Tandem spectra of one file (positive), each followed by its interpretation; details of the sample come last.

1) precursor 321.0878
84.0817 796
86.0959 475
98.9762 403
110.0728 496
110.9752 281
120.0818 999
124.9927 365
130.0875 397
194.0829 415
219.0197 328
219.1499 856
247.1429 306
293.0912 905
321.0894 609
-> Best ion formula, uncertain: C18H13N2O4+. Eluted at 121 s.

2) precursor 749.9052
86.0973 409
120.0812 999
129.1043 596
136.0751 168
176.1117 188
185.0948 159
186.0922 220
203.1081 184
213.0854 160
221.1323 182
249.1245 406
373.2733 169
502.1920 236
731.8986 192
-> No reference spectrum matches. No confident formula. By mass alone: 120.0812 C8H10N+, 86.0973 C5H12N+. Eluted at 180 s.

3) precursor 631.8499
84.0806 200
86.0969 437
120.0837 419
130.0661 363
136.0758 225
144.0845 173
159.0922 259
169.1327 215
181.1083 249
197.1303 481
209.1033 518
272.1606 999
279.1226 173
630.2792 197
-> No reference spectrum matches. No confident formula. By mass alone: 159.0922 C10H11N2+, 130.0661 C9H8N+, 86.0969 C5H12N+, 84.0806 C5H10N+. Eluted at 185 s.

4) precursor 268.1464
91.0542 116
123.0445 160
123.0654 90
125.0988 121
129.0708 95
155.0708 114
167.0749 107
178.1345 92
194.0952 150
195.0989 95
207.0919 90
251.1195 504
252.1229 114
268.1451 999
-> Ion formula C16H18N3O+; adduct and structure open. This scan alone may not settle the call. Eluted at 187 s.

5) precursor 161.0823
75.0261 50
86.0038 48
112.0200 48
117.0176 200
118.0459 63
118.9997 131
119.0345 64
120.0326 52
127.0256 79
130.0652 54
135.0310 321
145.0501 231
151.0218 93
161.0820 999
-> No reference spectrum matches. No confident formula. Losses from the precursor: C3H6 to 119.0345. By mass alone: 130.0652 C9H8N+. Eluted at 188 s.

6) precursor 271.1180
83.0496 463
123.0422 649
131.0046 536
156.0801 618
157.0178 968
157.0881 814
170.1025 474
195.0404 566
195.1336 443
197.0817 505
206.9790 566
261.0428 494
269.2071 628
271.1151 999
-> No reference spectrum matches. No confident formula. By mass alone: 83.0496 C5H7O+. Eluted at 282 s.

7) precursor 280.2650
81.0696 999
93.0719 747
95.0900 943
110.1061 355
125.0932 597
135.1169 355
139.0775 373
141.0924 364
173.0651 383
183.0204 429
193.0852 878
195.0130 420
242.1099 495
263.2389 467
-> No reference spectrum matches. No confident formula. Losses from the precursor: NH3 to 263.2389. By mass alone: 135.1169 C10H15+, 81.0696 C6H9+. Eluted at 360 s.

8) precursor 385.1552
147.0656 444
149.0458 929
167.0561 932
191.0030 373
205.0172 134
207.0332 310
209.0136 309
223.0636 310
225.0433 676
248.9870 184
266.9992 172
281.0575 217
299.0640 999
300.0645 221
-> Reads as siloxane background ion. Eluted at 389 s.

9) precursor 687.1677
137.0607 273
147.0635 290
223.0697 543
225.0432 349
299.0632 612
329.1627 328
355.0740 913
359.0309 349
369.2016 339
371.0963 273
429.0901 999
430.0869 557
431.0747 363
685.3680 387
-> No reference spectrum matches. No confident formula. By mass alone: 137.0607 C8H9O2+. Eluted at 450 s.

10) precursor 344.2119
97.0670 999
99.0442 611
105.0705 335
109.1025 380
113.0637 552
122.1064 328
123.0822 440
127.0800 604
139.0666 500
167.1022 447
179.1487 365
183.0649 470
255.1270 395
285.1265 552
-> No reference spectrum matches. No confident formula. By mass alone: 105.0705 C8H9+. Eluted at 577 s.

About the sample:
Organism: Eggerthella lenta
MS platform: maXis
Preparation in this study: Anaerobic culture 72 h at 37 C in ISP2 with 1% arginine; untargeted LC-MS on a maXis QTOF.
Sample: method: maXis; strain: MR1n12; setting: anaerobic, 37 C; time: 72 h; medium: ISP2 with 1% arginine
Study: UCSF E lenta cultures of 30 isolates
Keywords: culture
